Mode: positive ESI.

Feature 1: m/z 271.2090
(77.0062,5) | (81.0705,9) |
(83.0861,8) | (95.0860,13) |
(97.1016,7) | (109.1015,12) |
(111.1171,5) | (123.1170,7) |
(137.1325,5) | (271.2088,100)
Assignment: Likely formula C16H30OS ([M+H]+, ion C16H31OS+). tR 627 s.
Fragment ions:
- 271.2088: C16H31OS+ precursor
- 137.1325: C10H17+
- 123.1170: C9H15+
- 111.1171: C8H15+
- 109.1015: C8H13+
- 97.1016: C7H13+
- 95.0860: C7H11+
- 83.0861: C6H11+
- 81.0705: C6H9+
- 77.0062: C2H5OS+

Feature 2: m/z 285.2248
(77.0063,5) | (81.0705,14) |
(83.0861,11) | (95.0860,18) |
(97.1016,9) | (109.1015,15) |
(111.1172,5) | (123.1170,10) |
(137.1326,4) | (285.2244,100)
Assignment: Likely formula C17H32OS ([M+H]+, ion C17H33OS+). tR 645 s.
Fragment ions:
- 285.2244: C17H33OS+ precursor
- 137.1326: C10H17+
- 123.1170: C9H15+
- 111.1172: C8H15+
- 109.1015: C8H13+
- 97.1016: C7H13+
- 95.0860: C7H11+
- 83.0861: C6H11+
- 81.0705: C6H9+
- 77.0063: C2H5OS+

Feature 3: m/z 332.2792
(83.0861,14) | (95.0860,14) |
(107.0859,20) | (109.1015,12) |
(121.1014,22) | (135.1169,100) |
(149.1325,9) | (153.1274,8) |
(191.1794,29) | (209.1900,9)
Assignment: Likely formula C18H34O4 ([M+NH4]+, ion C18H38NO4+). tR 586 s.
Structure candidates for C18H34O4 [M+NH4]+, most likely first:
- 0.29 CC(C)CC(C)(C#CC(C)(CC(C)C)OCCO)OCCO
- 0.71 something else
Fragment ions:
- 153.1274: C10H17O+
- 149.1325: C11H17+
- 135.1169: C10H15+
- 121.1014: C9H13+
- 109.1015: C8H13+
- 107.0859: C8H11+
- 95.0860: C7H11+
- 83.0861: C6H11+

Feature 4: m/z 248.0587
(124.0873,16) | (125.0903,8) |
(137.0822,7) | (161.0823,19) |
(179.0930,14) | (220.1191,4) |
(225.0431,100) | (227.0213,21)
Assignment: Reads as siloxane background ion. A better scan would help confirm this. tR 688 s.

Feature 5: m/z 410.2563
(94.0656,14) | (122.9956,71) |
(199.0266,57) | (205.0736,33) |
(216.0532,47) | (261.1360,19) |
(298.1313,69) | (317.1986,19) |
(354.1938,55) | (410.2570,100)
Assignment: Tentative composition C21H37N3O3P+. tR 630 s.
Fragment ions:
- 410.2570: C21H37N3O3P+ precursor
- 354.1938: C17H29N3O3P+ (C4H8 lost)
- 317.1986: C15H30N2O3P+ (C6H7N lost)
- 298.1313: C13H21N3O3P+
- 261.1360: C11H22N2O3P+
- 216.0532: C7H11N3O3P+
- 205.0736: C7H14N2O3P+
- 199.0266: C7H8N2O3P+
- 94.0656: C6H8N+

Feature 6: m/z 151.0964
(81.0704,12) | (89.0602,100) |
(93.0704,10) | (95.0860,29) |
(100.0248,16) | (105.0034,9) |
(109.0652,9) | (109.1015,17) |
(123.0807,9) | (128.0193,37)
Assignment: [M+H]+ of C6H14O4, probably Triethylene glycol, OCCOCCOCCO. tR 583 s.

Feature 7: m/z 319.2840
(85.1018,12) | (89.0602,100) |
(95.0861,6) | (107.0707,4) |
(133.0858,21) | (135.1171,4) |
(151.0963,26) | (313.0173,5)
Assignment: [M+H]+ of C18H38O4; probably Triethylene Glycol Monododecyl Ether, CCCCCCCCCCCCOCCOCCOCCO or a near isomer. Likely class: Organooxygen compounds. tR 674 s.
Structure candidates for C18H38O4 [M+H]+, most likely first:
- 0.79 Triethylene Glycol Monododecyl Ether, CCCCCCCCCCCCOCCOCCOCCO
- 0.21 something else
Fragment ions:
- 151.0963: C6H15O4+
- 135.1171: C10H15+
- 107.0707: C4H11O3+
- 95.0861: C7H11+
- 85.1018: C6H13+

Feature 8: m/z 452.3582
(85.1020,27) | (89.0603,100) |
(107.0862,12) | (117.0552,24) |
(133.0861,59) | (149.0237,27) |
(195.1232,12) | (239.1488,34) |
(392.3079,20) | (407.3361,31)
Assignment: Likely formula C23H46O7 ([M+NH4]+, ion C23H50NO7+). Likely class: Carboxylic acids and derivatives. tR 665 s.
Fragment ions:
- 239.1488: C10H23O6+
- 195.1232: C8H19O5+
- 133.0861: C6H13O3+
- 117.0552: C5H9O3+
- 107.0862: C8H11+
- 89.0603: C4H9O2+
- 85.1020: C6H13+

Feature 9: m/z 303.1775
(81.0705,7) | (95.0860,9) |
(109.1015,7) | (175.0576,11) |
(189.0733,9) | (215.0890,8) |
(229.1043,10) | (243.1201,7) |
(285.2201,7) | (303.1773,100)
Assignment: Tentative composition C11H23N6O4+. The call may need more than this one scan. tR 629 s.
Fragment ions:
- 303.1773: C11H23N6O4+ precursor
- 243.1201: C8H15N6O3+ (C3H8O lost)
- 229.1043: C7H13N6O3+ (C4H10O lost)
- 215.0890: C6H11N6O3+ (C5H12O lost)
- 95.0860: C7H11+
- 81.0705: C6H9+

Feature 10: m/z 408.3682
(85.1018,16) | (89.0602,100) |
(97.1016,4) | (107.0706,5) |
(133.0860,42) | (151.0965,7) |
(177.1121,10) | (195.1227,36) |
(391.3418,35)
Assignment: [M+NH4]+ of C22H46O5; a weak lead is 2-[2-[2-(2-tetradecoxyethoxy)ethoxy]ethoxy]ethanol, CCCCCCCCCCCCCCOCCOCCOCCOCCO or something close to it. Likely class: Organooxygen compounds. tR 679 s.
Structure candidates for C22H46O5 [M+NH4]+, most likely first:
- 0.69 2-[2-[2-(2-tetradecoxyethoxy)ethoxy]ethoxy]ethanol, CCCCCCCCCCCCCCOCCOCCOCCOCCO
- 0.31 something else
Fragment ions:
- 391.3418: C22H47O5+ (NH3 lost)
- 195.1227: C8H19O5+
- 151.0965: C6H15O4+
- 107.0706: C4H11O3+
- 97.1016: C7H13+
- 85.1018: C6H13+

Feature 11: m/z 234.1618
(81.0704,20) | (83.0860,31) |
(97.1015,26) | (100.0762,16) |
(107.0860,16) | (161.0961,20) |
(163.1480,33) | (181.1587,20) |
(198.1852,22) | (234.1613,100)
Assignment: Tentative composition C12H25ClNO+. tR 589 s.
Fragment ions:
- 234.1613: C12H25ClNO+ precursor
- 198.1852: C12H24NO+ (HCl lost)
- 107.0860: C8H11+
- 100.0762: C5H10NO+
- 97.1015: C7H13+
- 83.0860: C6H11+
- 81.0704: C6H9+

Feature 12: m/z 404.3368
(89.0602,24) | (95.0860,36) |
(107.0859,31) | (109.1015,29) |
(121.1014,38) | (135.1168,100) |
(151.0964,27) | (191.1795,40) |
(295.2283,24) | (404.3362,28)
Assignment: Formula candidates: C22H46NO5+ (score 0.83, explains 83%). Top candidate: [M+NH4]+ of C22H42O5. Assuming C22H46NO5+: fragment formulas: 191.1795 C14H23+, 151.0964 C6H15O4+, 135.1168 C10H15+, 121.1014 C9H13+, 109.1015 C8H13+, 107.0859 C8H11+, 95.0860 C7H11+. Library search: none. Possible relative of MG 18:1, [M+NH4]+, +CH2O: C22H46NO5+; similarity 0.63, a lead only. tR 583 s.

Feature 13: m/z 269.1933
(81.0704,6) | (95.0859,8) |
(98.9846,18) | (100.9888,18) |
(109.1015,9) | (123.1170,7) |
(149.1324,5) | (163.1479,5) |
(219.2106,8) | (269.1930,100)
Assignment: Small ions: 163.1479 C12H19+, 149.1324 C11H17+, 123.1170 C9H15+, 109.1015 C8H13+, 95.0859 C7H11+, 81.0704 C6H9+. No confident formula. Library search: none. tR 612 s.

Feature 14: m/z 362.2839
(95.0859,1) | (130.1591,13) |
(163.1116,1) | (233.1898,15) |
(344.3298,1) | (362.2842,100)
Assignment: Small ions: 130.1591 C8H20N+. No confident formula. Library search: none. tR 599 s.

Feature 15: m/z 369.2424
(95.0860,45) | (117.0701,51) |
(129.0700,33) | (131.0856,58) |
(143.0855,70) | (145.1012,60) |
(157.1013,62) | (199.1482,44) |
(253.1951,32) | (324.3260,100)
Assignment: Ion formula C24H33O3+; adduct and structure open. tR 646 s.
Fragment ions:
- 253.1951: C19H25+
- 199.1482: C15H19+
- 157.1013: C12H13+
- 145.1012: C11H13+
- 143.0855: C11H11+
- 131.0856: C10H11+
- 129.0700: C10H9+
- 117.0701: C9H9+
- 95.0860: C7H11+

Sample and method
Source given for the study: environmental samples
MS platform: Q Exactive
Sample: material: seawater dissolved organic matter; depth (m): 10; extract: solid phase extraction (PPL), methanol elution; method: C18 reverse phase, Q Exactive; setting: reef
Study: DOM samples from Aruba 2019
Repository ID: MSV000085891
